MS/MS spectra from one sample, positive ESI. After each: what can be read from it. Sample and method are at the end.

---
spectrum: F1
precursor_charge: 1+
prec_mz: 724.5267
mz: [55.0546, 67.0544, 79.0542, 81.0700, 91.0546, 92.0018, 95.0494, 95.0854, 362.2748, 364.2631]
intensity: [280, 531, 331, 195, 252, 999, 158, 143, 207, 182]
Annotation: Tentative composition C41H75NO7P+. Another ion of the same compound would help confirm this. Confidence 0.61. tR 399 s. Collision energy 53.
Peak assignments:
  m/z 364.2631 C25H34NO+
  m/z 95.0854 C7H11+
  m/z 95.0494 C6H7O+
  m/z 91.0546 C7H7+
  m/z 81.0700 C6H9+
  m/z 79.0542 C6H7+
  m/z 67.0544 C5H7+
  m/z 55.0546 C4H7+

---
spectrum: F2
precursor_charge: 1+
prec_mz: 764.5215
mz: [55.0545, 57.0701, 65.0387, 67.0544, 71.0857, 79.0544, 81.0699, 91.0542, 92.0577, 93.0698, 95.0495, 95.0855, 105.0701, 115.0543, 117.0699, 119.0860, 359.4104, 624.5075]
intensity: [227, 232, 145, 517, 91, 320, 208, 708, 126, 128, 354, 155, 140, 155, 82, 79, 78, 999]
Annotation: Tentative composition C43H75NO8P+. Confidence 0.56. tR 400 s. Collision energy 53.
Peak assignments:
  m/z 119.0860 C9H11+
  m/z 117.0699 C9H9+
  m/z 115.0543 C9H7+
  m/z 105.0701 C8H9+
  m/z 95.0855 C7H11+
  m/z 95.0495 C6H7O+
  m/z 93.0698 C7H9+
  m/z 91.0542 C7H7+
  m/z 81.0699 C6H9+
  m/z 79.0544 C6H7+
  m/z 71.0857 C5H11+
  m/z 67.0544 C5H7+
  m/z 65.0387 C5H5+
  m/z 57.0701 C4H9+
  m/z 55.0545 C4H7+

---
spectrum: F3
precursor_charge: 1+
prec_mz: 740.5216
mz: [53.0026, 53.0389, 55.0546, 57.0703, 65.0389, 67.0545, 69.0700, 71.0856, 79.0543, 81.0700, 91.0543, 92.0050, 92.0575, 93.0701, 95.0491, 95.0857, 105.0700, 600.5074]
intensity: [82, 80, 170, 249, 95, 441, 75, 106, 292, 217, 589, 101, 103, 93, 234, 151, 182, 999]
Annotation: Composition C41H75NO8P+; not identified further. Likely class: Glycerophospholipids. Confidence 0.92. tR 400 s. Collision energy 53.
Peak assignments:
  m/z 105.0700 C8H9+
  m/z 95.0857 C7H11+
  m/z 95.0491 C6H7O+
  m/z 93.0701 C7H9+
  m/z 91.0543 C7H7+
  m/z 81.0700 C6H9+
  m/z 79.0543 C6H7+
  m/z 71.0856 C5H11+
  m/z 69.0700 C5H9+
  m/z 67.0545 C5H7+
  m/z 65.0389 C5H5+
  m/z 57.0703 C4H9+
  m/z 55.0546 C4H7+
  m/z 53.0389 C4H5+
  m/z 53.0026 C3HO+

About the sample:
MS platform: Thermo Q Exactive Orbitrap
Study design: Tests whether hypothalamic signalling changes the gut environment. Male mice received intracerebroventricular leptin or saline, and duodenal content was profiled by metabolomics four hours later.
Run type: pooled QC
Run details: sample source: Quality Control; treatment group: Quality Control; material: Duodenum
Title: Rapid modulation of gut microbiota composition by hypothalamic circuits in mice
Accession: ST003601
